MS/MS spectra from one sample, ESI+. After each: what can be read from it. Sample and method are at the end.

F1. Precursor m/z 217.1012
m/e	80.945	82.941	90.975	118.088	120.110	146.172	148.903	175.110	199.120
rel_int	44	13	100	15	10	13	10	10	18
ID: Reads as inorganic or metal-containing ion. This scan alone may not settle the call. RT 587 s.

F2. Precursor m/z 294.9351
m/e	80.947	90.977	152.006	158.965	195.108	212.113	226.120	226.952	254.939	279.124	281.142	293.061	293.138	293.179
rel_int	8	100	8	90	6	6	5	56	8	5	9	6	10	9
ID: Reads as inorganic or metal-containing ion. RT 588 s.

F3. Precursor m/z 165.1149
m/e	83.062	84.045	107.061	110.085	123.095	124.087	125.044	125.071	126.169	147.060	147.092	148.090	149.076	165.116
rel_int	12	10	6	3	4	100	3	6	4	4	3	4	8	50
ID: Ranked ion formulas (unconfirmed): C8H13N4+ (47% of fragment height). If C8H13N4+: main product ions: 124.087 C6H10N3+, 107.061 C6H7N2+, 83.062 C4H7N2+. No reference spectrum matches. RT 589 s.

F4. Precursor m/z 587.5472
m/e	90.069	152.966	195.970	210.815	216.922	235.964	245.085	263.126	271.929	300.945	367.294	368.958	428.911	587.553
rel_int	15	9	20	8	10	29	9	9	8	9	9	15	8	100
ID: Ion formula probably C36H72N2NaO2+. This ion alone may not settle the call. RT 592 s.

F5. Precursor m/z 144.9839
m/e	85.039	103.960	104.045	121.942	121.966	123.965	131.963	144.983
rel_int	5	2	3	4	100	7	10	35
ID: Ion formula probably C5H2N2NaS+. This scan alone may not settle the call. Some main peaks are unassigned, so the spectrum may be mixed. RT 593 s.

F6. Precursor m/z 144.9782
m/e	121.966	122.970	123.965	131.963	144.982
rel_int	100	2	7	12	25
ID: Reads as inorganic or metal-containing ion. RT 594 s.

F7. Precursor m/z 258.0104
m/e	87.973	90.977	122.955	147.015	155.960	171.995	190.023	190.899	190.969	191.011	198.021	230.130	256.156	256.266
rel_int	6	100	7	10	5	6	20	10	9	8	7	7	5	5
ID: Reads as inorganic or metal-containing ion. RT 595 s.

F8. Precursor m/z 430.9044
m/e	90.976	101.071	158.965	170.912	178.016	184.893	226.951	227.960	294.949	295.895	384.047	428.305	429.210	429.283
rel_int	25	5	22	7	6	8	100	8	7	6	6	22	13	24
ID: Reads as inorganic or metal-containing ion. This scan alone may not settle the call. RT 597 s.

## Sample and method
Sample origin: Homo sapiens
Instrument: impact
Extract: ethanol-water (9:1)
Method: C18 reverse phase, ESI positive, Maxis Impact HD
Clinical group: healthy
Time: day 0
Material: feces
Data set: Malawi Legume Study
Accession: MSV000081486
